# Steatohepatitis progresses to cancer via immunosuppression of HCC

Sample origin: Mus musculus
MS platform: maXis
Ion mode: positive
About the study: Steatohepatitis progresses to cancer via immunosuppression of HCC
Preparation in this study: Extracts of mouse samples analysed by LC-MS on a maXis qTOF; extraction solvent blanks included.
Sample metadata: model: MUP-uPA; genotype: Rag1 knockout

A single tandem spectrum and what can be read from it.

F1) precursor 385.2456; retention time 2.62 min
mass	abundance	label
229.157	100.0	C11H21N2O3+
215.140	91.6	C10H19N2O3+
86.096	56.0	C5H12N+
136.076	54.2	C8H10NO+
383.205	44.5
382.871	37.6
203.140	31.9	C9H19N2O3+
129.103	31.3	C6H13N2O+
385.247	29.4	C18H33N4O5+ precursor
378.216	28.1
185.130	25.7	C9H17N2O2+
157.136	20.8	C8H17N2O+
143.118	19.7	C7H15N2O+
120.081	17.7	C8H10N+
Call: C18H33N4O5+; most likely C18H32N4O5 as [M+H]+. No structure assigned. This scan alone may not settle the call.
